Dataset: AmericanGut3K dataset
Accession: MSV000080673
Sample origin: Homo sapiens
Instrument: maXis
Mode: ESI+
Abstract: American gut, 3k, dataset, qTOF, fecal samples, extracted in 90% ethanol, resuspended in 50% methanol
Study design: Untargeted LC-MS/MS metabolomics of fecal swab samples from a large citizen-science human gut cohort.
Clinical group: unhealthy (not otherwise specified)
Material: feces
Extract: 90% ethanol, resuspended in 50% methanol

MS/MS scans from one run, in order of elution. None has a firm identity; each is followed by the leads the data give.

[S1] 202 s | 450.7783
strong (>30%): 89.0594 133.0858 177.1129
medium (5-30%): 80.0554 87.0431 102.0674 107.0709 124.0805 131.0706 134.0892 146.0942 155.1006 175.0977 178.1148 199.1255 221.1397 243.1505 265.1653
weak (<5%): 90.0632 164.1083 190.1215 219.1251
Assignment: Small ions: 131.0706 C6H11O3+, 107.0709 C4H11O3+, 89.0594 C4H9O2+, 87.0431 C4H7O2+. Possible markers: 89.0594 (polyethylene glycol unit). No confident formula. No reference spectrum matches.

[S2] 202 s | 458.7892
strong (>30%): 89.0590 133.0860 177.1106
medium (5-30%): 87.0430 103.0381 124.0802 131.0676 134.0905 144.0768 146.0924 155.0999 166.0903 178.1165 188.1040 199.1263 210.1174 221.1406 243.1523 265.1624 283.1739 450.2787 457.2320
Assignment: Small ions: 103.0381 C4H7O3+, 89.0590 C4H9O2+, 87.0430 C4H7O2+. Possible markers: 89.0590 (polyethylene glycol unit). No confident formula. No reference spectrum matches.

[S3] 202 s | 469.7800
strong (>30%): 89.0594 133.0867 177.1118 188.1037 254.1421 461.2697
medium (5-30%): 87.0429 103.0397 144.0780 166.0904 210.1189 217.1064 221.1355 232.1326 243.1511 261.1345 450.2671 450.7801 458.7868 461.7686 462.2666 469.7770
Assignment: Small ions: 103.0397 C4H7O3+, 89.0594 C4H9O2+. Possible markers: 89.0594 (polyethylene glycol unit). No confident formula. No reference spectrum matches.

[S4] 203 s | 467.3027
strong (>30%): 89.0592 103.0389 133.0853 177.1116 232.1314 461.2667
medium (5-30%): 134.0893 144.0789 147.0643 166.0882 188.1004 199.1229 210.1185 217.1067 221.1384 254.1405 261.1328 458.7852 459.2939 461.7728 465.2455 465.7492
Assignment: Best ion formula, uncertain: C26H43O7+. A better scan would help confirm this. Estimated probability 0.68.
Peak assignments: 103.0389 C4H7O3+; 147.0643 C6H11O4+; 217.1067 C10H17O5+; 261.1328 C12H21O6+

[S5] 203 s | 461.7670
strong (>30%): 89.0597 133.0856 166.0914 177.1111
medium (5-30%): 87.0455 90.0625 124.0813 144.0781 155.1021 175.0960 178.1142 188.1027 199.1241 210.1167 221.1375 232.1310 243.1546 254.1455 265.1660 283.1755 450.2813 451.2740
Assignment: Small ions: 89.0597 C4H9O2+. Possible markers: 89.0597 (polyethylene glycol unit). No confident formula. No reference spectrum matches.

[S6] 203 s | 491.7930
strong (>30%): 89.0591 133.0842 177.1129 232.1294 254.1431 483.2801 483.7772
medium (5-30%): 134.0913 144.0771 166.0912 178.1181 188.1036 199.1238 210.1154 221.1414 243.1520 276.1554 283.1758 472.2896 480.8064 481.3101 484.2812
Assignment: Small ions: 89.0591 C4H9O2+. Possible markers: 89.0591 (polyethylene glycol unit). No confident formula. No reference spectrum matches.

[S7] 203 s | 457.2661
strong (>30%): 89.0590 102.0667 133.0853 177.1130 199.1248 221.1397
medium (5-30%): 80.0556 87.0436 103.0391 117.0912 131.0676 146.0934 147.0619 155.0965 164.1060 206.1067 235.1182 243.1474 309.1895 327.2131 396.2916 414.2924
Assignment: Best ion formula, uncertain: C20H41O11+. A better scan would help confirm this. Estimated probability 0.71.
Peak assignments: 87.0436 C4H7O2+; 89.0590 C4H9O2+; 103.0391 C4H7O3+; 117.0912 C6H13O2+; 177.1130 C8H17O4+; 235.1182 C10H19O6+; 309.1895 C14H29O7+

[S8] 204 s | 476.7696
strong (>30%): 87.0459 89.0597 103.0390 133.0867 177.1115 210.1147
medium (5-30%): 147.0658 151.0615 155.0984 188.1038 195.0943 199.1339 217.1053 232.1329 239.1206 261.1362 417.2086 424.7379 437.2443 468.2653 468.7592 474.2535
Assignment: Small ions: 103.0390 C4H7O3+, 89.0597 C4H9O2+. Possible markers: 89.0597 (polyethylene glycol unit). No confident formula. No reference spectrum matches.
